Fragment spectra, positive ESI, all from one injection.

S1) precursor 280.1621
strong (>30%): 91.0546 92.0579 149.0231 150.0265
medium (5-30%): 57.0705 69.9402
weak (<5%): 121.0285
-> The ion is C16H23O4+. Class: Benzene and substituted derivatives. The selected precursor is its M+1 isotope peak. Eluted at 411 s.

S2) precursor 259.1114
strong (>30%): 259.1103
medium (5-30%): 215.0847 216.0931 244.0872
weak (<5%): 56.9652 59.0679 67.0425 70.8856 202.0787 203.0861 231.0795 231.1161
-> Mass differences fit CO to 231.1161. Candidate ion formulas, none certain: C11H19N2O3S+ (score 0.76, explains 72%). The first would be C11H18N2O3S as [M+H]+. If C11H19N2O3S+: peaks explained: 231.1161 C10H19N2O2S+, 231.0795 C9H15N2O3S+, 215.0847 C9H15N2O2S+, 203.0861 C8H15N2O2S+. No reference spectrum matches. Eluted at 427 s.

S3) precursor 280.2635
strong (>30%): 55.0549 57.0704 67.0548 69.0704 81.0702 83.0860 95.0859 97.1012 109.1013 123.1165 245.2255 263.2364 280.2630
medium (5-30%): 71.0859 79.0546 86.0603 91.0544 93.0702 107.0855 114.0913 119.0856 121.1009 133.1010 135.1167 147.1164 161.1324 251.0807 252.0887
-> Tentatively the lipid FA 18:2 amide (C18H33NO, [M+H]+). Eluted at 439 s.
Assigned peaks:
55.0549: C4H7+
57.0704: C4H9+
67.0548: C5H7+
69.0704: C5H9+
71.0859: C5H11+
79.0546: C6H7+
81.0702: C6H9+
83.0860: C6H11+
86.0603: C4H8NO+
91.0544: C7H7+
93.0702: C7H9+
95.0859: C7H11+
97.1012: C7H13+
107.0855: C8H11+
109.1013: C8H13+
114.0913: C6H12NO+
119.0856: C9H11+
121.1009: C9H13+
123.1165: C9H15+
133.1010: C10H13+
135.1167: C10H15+
147.1164: C11H15+
263.2364: C18H31O+ loss of NH3
280.2630: C18H34NO+ precursor

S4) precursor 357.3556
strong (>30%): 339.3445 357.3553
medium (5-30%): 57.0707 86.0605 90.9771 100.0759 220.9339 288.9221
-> The ion is C22H46NO2+. The selected precursor is its M+1 isotope peak. Eluted at 441 s.

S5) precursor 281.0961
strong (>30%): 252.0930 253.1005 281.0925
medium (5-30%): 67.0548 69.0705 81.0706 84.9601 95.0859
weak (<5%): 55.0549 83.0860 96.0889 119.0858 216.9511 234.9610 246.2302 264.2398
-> Tentative composition C21H13O+. Eluted at 445 s.

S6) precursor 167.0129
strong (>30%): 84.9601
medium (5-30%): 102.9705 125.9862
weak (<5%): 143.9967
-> Reads as inorganic or metal-containing ion. Eluted at 445 s.

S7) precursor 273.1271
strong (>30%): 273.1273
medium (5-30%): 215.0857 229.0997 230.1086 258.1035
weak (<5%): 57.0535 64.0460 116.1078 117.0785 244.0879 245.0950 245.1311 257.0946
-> Tentative composition C20H17O+. Eluted at 463 s.
Assigned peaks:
215.0857: C17H11+ loss of C3H6O
230.1086: C18H14+•
244.0879: C18H12O+•
258.1035: C19H14O+•
273.1273: C20H17O+ precursor

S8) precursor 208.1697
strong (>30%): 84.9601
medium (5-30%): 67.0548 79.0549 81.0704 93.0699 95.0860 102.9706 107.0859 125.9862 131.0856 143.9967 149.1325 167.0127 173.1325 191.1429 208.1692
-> Tentative composition C13H22NO+. Much of the strong signal is not assigned to this ion. Eluted at 495 s.

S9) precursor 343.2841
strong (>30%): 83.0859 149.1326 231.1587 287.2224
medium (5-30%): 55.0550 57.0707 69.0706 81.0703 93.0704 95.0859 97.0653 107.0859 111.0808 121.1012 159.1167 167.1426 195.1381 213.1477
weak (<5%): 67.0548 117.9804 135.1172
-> Tentatively dibutyl dodecanedioate, CCCCOC(=O)CCCCCCCCCCC(=O)OCCCC or a related isomer (C20H38O4, [M+H]+). Class: Fatty Acyls. Eluted at 516 s.
Assigned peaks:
55.0550: C4H7+
57.0707: C4H9+
67.0548: C5H7+
69.0706: C5H9+
81.0703: C6H9+
83.0859: C6H11+
93.0704: C7H9+
95.0859: C7H11+
97.0653: C6H9O+
107.0859: C8H11+
111.0808: C7H11O+
121.1012: C9H13+
135.1172: C10H15+
149.1326: C11H17+
159.1167: C12H15+
167.1426: C11H19O+
231.1587: C12H23O4+
287.2224: C16H31O4+ loss of C4H8
Candidates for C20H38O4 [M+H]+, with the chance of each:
dibutyl dodecanedioate, CCCCOC(=O)CCCCCCCCCCC(=O)OCCCC: 39%
none of these: 61%

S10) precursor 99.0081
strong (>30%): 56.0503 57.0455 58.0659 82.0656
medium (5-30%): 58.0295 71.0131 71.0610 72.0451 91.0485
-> Tentative composition C4H3O3+. Another ion of the same compound would help confirm this. Eluted at 524 s.

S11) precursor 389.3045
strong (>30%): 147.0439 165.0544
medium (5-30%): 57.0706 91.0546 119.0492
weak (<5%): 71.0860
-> Tentative composition C25H41O3+. Class: Cinnamic acids and derivatives. Eluted at 563 s.
Assigned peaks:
57.0706: C4H9+
71.0860: C5H11+
91.0546: C7H7+
119.0492: C8H7O+
147.0439: C9H7O2+
165.0544: C9H9O3+

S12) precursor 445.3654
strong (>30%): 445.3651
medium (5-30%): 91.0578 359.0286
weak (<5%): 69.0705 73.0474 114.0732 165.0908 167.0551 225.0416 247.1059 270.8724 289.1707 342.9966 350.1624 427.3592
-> Reads as siloxane background ion. This scan alone may not settle the call. Eluted at 565 s.

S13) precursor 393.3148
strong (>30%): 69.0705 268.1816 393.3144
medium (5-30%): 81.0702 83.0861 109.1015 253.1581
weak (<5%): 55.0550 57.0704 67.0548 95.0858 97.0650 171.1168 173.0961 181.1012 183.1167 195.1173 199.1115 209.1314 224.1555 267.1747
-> Tentatively Ergosta-4,6,8(14),22-tetraen-3-one, CC(C)C(C)C=CC(C)C1CCC2=C3C=CC4=CC(=O)CCC4(C)C3CCC21C (C28H40O, [M+H]+). Eluted at 583 s.
Assigned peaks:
55.0550: C4H7+
57.0704: C4H9+
67.0548: C5H7+
69.0705: C5H9+
81.0702: C6H9+
83.0861: C6H11+
95.0858: C7H11+
97.0650: C6H9O+
109.1015: C8H13+
171.1168: C13H15+
173.0961: C12H13O+
181.1012: C14H13+
183.1167: C14H15+
195.1173: C15H15+
199.1115: C14H15O+
253.1581: C18H21O+
267.1747: C19H23O+
268.1816: C19H24O+•
393.3144: C28H41O+ precursor
Candidates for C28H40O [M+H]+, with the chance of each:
Ergosta-4,6,8(14),22-tetraen-3-one, CC(C)C(C)C=CC(C)C1CCC2=C3C=CC4=CC(=O)CCC4(C)C3CCC21C: 66%
none of these: 34%

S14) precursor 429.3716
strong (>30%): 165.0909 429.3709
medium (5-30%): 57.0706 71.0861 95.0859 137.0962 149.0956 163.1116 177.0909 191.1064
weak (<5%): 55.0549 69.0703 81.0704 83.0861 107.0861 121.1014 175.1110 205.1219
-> Candidate ion formulas, none certain: C29H49O2+ (score 0.51, explains 84%). If C29H49O2+: fragment formulas: 205.1219 C13H17O2+, 191.1064 C12H15O2+, 177.0909 C11H13O2+, 165.0909 C10H13O2+, 163.1116 C11H15O+, 149.0956 C10H13O+, 137.0962 C9H13O+, 121.1014 C9H13+, 107.0861 C8H11+, 95.0859 C7H11+, 83.0861 C6H11+, 81.0704 C6H9+, 71.0861 C5H11+, 69.0703 C5H9+, 57.0706 C4H9+, 55.0549 C4H7+. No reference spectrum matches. Eluted at 589 s.

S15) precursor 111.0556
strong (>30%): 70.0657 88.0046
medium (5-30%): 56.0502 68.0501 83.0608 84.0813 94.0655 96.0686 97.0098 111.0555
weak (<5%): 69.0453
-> Tentative composition C5H7N2O+. Another ion of the same compound would help confirm this. Eluted at 593 s.

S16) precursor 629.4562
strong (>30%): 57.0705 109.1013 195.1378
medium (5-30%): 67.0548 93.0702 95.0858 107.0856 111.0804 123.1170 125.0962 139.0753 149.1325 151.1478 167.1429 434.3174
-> Candidate ion formulas, none certain: C42H61O4+ (score 0.71, explains 98%). The first would be C42H60O4 as [M+H]+. If C42H61O4+: peaks explained: 195.1378 C12H19O2+, 167.1429 C11H19O+, 151.1478 C11H19+, 149.1325 C11H17+, 139.0753 C8H11O2+, 125.0962 C8H13O+, 123.1170 C9H15+, 111.0804 C7H11O+, 109.1013 C8H13+, 107.0856 C8H11+, 95.0858 C7H11+, 93.0702 C7H9+, 67.0548 C5H7+, 57.0705 C4H9+. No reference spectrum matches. Eluted at 618 s.

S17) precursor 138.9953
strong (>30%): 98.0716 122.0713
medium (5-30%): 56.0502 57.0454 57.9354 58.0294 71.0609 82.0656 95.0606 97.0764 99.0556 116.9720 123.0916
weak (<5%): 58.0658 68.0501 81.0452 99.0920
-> Formula: undetermined. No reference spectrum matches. Eluted at 673 s.

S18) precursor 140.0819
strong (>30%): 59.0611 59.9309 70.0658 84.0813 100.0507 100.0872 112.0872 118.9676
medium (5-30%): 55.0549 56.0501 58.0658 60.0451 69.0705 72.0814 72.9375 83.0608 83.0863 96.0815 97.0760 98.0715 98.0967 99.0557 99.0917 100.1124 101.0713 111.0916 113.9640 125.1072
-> Tentative composition C6H10N3O+. Eluted at 721 s.
Assigned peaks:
55.0549: C4H7+ loss of C2H3N3O
56.0501: C3H6N+ loss of C3H4N2O
58.0658: C3H8N+ loss of C3H2N2O
59.0611: C2H7N2+ loss of C4H3NO
60.0451: C2H6NO+ loss of C4H4N2
69.0705: C5H9+ loss of CHN3O
70.0658: C4H8N+ loss of C2H2N2O
72.0814: C4H10N+ loss of C2N2O
83.0608: C4H7N2+ loss of C2H3NO
84.0813: C5H10N+ loss of CN2O
97.0760: C5H9N2+ loss of HNCO
98.0715: C4H8N3+ loss of C2H2O
99.0557: C4H7N2O+ loss of C2H3N
100.0507: C3H6N3O+ loss of C3H4
101.0713: C4H9N2O+ loss of C2HN
112.0872: C5H10N3+ loss of CO

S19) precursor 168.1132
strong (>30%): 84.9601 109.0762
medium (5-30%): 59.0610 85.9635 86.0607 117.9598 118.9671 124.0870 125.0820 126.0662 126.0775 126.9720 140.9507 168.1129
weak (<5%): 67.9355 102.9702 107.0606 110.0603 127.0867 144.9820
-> The ion is C8H14N3O+. This scan alone may not settle the call. Eluted at 726 s.
Assigned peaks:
59.0610: C2H7N2+
86.0607: C4H8NO+ loss of C4H6N2
107.0606: C6H7N2+ loss of C2H7NO
109.0762: C6H9N2+ loss of C2H5NO
110.0603: C6H8NO+ loss of C2H6N2
124.0870: C6H10N3+ loss of C2H4O
126.0662: C5H8N3O+ loss of C3H6
127.0867: C6H11N2O+ loss of C2H3N
168.1129: C8H14N3O+ precursor

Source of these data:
Acquired on: Q Exactive Plus
Method: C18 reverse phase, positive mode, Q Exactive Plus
State: MO
Extract: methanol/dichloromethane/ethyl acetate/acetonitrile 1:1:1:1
Setting: city: Blue Springs
Material: backyard soil
Study: Universtiy of Oklahoma USA soils 2019
